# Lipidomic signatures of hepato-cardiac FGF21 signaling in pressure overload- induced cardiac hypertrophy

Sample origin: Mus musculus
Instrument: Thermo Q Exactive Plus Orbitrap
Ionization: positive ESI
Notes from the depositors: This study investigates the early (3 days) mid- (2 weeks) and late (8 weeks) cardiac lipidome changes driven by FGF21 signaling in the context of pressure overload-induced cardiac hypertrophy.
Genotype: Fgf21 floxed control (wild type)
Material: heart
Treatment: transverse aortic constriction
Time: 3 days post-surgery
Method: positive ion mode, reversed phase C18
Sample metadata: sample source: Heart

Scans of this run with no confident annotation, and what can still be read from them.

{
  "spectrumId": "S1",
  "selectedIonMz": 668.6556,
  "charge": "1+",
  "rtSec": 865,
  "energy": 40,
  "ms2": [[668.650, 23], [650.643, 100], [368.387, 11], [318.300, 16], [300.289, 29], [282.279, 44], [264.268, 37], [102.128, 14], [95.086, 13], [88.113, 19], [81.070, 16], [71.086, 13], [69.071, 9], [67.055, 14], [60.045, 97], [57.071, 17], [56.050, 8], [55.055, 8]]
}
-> Likely the lipid Cer 42:0;O3 (C42H85NO4, [M+H]+). (p = 0.70).
Peak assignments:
  55.055 = C4H7+
  56.050 = C3H6N+
  57.071 = C4H9+
  60.045 = C2H6NO+
  67.055 = C5H7+
  69.071 = C5H9+
  71.086 = C5H11+
  81.070 = C6H9+
  88.113 = C5H14N+
  95.086 = C7H11+
  102.128 = C6H16N+
  264.268 = C18H34N+
  282.279 = C18H36NO+
  300.289 = C18H38NO2+
  318.300 = C18H40NO3+
  650.643 = C42H84NO3+
  668.650 = C42H86NO4+ precursor

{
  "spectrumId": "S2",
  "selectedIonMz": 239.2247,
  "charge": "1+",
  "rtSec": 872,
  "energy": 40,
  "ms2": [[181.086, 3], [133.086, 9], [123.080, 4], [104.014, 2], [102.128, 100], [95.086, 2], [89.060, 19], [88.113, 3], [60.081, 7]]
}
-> By mass alone: 102.128 C6H16N+, 60.081 C3H10N+. Formula: undetermined. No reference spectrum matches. The spectrum may be mixed.

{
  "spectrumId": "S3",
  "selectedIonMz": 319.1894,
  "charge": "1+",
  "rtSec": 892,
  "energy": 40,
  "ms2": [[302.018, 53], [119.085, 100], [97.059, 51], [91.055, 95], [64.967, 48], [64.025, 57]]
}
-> Ion formula probably C19H27O4+.

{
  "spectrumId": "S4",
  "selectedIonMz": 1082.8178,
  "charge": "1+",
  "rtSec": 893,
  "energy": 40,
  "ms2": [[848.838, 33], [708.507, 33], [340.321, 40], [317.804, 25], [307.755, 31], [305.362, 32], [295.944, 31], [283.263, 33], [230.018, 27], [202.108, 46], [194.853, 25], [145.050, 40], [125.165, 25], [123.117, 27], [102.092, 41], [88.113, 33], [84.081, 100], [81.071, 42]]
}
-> By mass alone: 123.117 C9H15+, 88.113 C5H14N+, 84.081 C5H10N+, 81.071 C6H9+. Possible markers: 84.081 (lysine or pipecolate immonium). Formula: undetermined. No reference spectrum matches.

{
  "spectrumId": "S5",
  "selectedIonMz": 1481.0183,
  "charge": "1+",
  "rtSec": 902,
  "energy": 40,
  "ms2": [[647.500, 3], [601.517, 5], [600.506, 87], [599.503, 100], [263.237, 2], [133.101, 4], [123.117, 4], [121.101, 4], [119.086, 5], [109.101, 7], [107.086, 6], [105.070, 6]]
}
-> By mass alone: 109.101 C8H13+, 107.086 C8H11+, 105.070 C8H9+. Formula: undetermined. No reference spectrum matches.

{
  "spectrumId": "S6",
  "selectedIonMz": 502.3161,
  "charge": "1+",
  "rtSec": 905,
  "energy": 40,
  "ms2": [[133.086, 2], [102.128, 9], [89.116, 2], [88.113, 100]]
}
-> Ion formula probably C29H44NO6+. This spectrum alone may not be enough to confirm it. (p = 0.75)

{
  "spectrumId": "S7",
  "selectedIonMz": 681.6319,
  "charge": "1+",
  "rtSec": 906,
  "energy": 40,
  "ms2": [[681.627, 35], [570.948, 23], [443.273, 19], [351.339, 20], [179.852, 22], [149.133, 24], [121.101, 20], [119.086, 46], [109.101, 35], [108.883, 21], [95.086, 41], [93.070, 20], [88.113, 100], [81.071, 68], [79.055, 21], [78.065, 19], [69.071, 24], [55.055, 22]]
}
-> By mass alone: 149.133 C11H17+, 121.101 C9H13+, 119.086 C9H11+, 109.101 C8H13+, 95.086 C7H11+, 93.070 C7H9+, 88.113 C5H14N+, 81.071 C6H9+, 79.055 C6H7+, 69.071 C5H9+, 55.055 C4H7+. Formula: undetermined. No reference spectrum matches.

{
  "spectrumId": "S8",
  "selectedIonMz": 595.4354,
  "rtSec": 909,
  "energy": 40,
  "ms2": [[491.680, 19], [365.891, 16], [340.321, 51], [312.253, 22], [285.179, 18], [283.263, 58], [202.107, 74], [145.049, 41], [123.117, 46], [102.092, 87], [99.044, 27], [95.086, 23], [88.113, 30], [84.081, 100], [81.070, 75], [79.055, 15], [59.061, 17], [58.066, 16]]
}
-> By mass alone: 123.117 C9H15+, 95.086 C7H11+, 88.113 C5H14N+, 84.081 C5H10N+, 81.070 C6H9+, 79.055 C6H7+, 59.061 C2H7N2+, 58.066 C3H8N+. Possible markers: 84.081 (lysine or pipecolate immonium). Formula: undetermined. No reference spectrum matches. The spectrum may be mixed.

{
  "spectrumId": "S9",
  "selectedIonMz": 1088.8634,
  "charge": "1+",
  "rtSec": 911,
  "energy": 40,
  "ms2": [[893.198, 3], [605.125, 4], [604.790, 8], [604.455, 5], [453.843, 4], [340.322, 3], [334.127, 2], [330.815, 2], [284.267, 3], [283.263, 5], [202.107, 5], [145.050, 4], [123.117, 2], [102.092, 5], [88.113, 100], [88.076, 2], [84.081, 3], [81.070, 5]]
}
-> By mass alone: 88.113 C5H14N+, 81.070 C6H9+. Formula: undetermined. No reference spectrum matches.

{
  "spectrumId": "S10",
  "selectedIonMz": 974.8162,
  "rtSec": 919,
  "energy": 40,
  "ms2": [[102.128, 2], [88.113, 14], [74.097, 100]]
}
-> Ion formula probably C63H108NO6+. Class: Glycerolipids. (p = 0.79)

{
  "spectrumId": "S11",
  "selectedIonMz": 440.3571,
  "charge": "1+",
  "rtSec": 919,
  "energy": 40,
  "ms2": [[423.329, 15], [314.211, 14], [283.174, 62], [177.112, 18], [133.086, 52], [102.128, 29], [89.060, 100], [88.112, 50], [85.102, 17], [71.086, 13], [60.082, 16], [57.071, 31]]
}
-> Ion formula probably C22H50NO7+. Class: Organooxygen compounds. (p = 0.87).
Peak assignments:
  57.071 = C4H9+
  71.086 = C5H11+
  85.102 = C6H13+
  89.060 = C4H9O2+
  133.086 = C6H13O3+
  177.112 = C8H17O4+
  283.174 = C12H27O7+

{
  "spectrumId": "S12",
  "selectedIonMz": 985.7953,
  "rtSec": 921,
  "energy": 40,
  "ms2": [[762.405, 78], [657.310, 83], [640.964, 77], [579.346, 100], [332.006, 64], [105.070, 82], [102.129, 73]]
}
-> Ion formula probably C63H105N2O6+. This ion alone may not settle the call.

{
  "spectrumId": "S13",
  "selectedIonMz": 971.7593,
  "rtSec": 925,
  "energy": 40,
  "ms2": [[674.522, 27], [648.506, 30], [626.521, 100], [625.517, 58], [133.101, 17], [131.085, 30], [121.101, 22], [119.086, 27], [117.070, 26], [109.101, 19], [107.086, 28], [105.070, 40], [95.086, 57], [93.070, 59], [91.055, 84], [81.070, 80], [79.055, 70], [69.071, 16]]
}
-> By mass alone: 133.101 C10H13+, 131.085 C10H11+, 121.101 C9H13+, 119.086 C9H11+, 117.070 C9H9+, 109.101 C8H13+, 107.086 C8H11+, 105.070 C8H9+, 95.086 C7H11+, 93.070 C7H9+, 91.055 C7H7+, 81.070 C6H9+, 79.055 C6H7+, 69.071 C5H9+. Possible markers: 91.055 (benzyl or tropylium). Formula: undetermined. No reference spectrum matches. The spectrum may be mixed.

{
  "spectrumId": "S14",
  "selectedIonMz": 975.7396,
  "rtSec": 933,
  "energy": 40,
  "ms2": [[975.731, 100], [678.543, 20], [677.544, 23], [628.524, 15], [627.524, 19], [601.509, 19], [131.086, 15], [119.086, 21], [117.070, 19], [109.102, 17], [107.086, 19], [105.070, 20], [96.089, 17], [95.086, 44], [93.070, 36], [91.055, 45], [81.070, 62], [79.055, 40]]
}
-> By mass alone: 131.086 C10H11+, 119.086 C9H11+, 117.070 C9H9+, 109.102 C8H13+, 107.086 C8H11+, 105.070 C8H9+, 95.086 C7H11+, 93.070 C7H9+, 91.055 C7H7+, 81.070 C6H9+, 79.055 C6H7+. Possible markers: 91.055 (benzyl or tropylium). Formula: undetermined. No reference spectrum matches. The spectrum may be mixed.

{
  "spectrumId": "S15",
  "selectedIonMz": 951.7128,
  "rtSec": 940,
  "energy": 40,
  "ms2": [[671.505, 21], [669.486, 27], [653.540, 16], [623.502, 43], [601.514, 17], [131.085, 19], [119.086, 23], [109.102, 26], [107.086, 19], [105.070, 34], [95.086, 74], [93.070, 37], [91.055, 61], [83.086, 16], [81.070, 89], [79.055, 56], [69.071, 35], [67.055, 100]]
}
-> By mass alone: 131.085 C10H11+, 119.086 C9H11+, 109.102 C8H13+, 107.086 C8H11+, 105.070 C8H9+, 95.086 C7H11+, 93.070 C7H9+, 91.055 C7H7+, 83.086 C6H11+, 81.070 C6H9+, 79.055 C6H7+, 69.071 C5H9+, 67.055 C5H7+. Possible markers: 91.055 (benzyl or tropylium). Formula: undetermined. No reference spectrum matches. The spectrum may be mixed.

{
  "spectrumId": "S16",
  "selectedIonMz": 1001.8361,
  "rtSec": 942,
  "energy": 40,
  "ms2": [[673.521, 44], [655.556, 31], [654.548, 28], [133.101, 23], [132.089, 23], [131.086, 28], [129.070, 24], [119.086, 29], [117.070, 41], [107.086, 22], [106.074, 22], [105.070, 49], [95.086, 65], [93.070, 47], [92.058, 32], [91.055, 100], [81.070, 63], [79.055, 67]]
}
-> By mass alone: 133.101 C10H13+, 131.086 C10H11+, 129.070 C10H9+, 119.086 C9H11+, 117.070 C9H9+, 107.086 C8H11+, 105.070 C8H9+, 95.086 C7H11+, 93.070 C7H9+, 91.055 C7H7+, 81.070 C6H9+, 79.055 C6H7+. Possible markers: 91.055 (benzyl or tropylium). Formula: undetermined. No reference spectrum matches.

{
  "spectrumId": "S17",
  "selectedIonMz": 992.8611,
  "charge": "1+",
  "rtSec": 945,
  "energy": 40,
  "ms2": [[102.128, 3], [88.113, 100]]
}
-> Ion formula probably C64H114NO6+. This scan alone may not settle the call. (p = 0.73)

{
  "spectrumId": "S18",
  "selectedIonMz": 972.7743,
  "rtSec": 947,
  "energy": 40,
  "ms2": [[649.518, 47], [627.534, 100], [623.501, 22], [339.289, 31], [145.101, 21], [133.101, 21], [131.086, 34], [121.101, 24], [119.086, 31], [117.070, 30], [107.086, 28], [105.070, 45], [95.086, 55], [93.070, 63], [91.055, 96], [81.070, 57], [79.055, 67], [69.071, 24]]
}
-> By mass alone: 145.101 C11H13+, 133.101 C10H13+, 131.086 C10H11+, 121.101 C9H13+, 119.086 C9H11+, 117.070 C9H9+, 107.086 C8H11+, 105.070 C8H9+, 95.086 C7H11+, 93.070 C7H9+, 91.055 C7H7+, 81.070 C6H9+, 79.055 C6H7+, 69.071 C5H9+. Possible markers: 91.055 (benzyl or tropylium). Formula: undetermined. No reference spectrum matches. The spectrum may be mixed.

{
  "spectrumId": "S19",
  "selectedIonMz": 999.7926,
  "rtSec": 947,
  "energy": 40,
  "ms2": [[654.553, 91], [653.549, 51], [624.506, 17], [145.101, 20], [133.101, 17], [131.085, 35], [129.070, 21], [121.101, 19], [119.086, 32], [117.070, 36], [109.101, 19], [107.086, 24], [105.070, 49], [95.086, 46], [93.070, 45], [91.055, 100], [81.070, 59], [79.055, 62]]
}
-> By mass alone: 145.101 C11H13+, 133.101 C10H13+, 131.085 C10H11+, 129.070 C10H9+, 121.101 C9H13+, 119.086 C9H11+, 117.070 C9H9+, 109.101 C8H13+, 107.086 C8H11+, 105.070 C8H9+, 95.086 C7H11+, 93.070 C7H9+, 91.055 C7H7+, 81.070 C6H9+, 79.055 C6H7+. Possible markers: 91.055 (benzyl or tropylium). Formula: undetermined. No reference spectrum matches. The spectrum may be mixed.

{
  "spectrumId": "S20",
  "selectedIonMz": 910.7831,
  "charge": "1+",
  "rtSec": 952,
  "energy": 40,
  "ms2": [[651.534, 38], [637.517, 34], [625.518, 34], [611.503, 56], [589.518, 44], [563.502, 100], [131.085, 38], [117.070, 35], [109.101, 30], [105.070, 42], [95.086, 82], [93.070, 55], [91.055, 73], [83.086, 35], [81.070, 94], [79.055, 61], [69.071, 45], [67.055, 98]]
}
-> Ion formula probably C56H105NNaO6+. This ion alone may not settle the call. (p = 0.82).
Peak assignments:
  67.055 = C5H7+
  69.071 = C5H9+
  79.055 = C6H7+
  81.070 = C6H9+
  83.086 = C6H11+
  91.055 = C7H7+
  93.070 = C7H9+
  95.086 = C7H11+
  105.070 = C8H9+
  109.101 = C8H13+
  117.070 = C9H9+
  131.085 = C10H11+
  611.503 = C38H68NaO4+
  625.518 = C39H70NaO4+
  637.517 = C40H70NaO4+
  651.534 = C41H72NaO4+

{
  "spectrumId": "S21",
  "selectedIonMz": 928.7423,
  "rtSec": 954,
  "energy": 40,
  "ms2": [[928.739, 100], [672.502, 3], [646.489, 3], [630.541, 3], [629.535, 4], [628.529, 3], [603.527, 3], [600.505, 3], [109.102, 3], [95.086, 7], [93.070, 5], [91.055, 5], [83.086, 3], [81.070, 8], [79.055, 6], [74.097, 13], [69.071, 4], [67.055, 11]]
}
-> The ion is C59H100NaO6+. Class: Glycerolipids. What was isolated is the M+1 isotope of that ion. (p = 0.92) The spectrum may be mixed.

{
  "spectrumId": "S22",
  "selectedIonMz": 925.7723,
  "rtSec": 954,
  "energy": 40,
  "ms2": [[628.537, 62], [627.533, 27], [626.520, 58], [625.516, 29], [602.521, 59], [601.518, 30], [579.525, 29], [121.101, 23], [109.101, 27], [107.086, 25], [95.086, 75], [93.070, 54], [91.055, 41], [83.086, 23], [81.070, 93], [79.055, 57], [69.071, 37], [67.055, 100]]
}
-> By mass alone: 121.101 C9H13+, 109.101 C8H13+, 107.086 C8H11+, 95.086 C7H11+, 93.070 C7H9+, 91.055 C7H7+, 83.086 C6H11+, 81.070 C6H9+, 79.055 C6H7+, 69.071 C5H9+, 67.055 C5H7+. Possible markers: 91.055 (benzyl or tropylium). Formula: undetermined. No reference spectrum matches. The spectrum may be mixed.

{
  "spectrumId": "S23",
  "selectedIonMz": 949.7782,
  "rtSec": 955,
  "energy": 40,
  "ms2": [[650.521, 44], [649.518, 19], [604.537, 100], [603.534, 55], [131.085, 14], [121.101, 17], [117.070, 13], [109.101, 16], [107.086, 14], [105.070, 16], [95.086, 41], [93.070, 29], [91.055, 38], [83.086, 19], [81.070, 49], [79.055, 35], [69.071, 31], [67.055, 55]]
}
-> By mass alone: 131.085 C10H11+, 121.101 C9H13+, 117.070 C9H9+, 109.101 C8H13+, 107.086 C8H11+, 105.070 C8H9+, 95.086 C7H11+, 93.070 C7H9+, 91.055 C7H7+, 83.086 C6H11+, 81.070 C6H9+, 79.055 C6H7+, 69.071 C5H9+, 67.055 C5H7+. Possible markers: 91.055 (benzyl or tropylium). Formula: undetermined. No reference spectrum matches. The spectrum may be mixed.

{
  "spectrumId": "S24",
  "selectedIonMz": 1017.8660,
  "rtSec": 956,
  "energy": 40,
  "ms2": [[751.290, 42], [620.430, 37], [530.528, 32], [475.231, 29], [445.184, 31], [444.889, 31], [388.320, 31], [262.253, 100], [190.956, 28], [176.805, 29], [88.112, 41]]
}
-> Ion formula probably C66H114NO6+. What was isolated is the M+1 isotope of that ion.

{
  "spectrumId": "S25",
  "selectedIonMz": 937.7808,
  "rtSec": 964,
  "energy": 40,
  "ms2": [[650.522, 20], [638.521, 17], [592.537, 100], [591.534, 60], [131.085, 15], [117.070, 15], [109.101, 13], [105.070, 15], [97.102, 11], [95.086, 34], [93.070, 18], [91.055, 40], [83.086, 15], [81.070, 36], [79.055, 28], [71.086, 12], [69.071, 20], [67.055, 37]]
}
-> By mass alone: 131.085 C10H11+, 117.070 C9H9+, 109.101 C8H13+, 105.070 C8H9+, 97.102 C7H13+, 95.086 C7H11+, 93.070 C7H9+, 91.055 C7H7+, 83.086 C6H11+, 81.070 C6H9+, 79.055 C6H7+, 71.086 C5H11+, 69.071 C5H9+, 67.055 C5H7+. Possible markers: 91.055 (benzyl or tropylium). Formula: undetermined. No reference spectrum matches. The spectrum may be mixed.
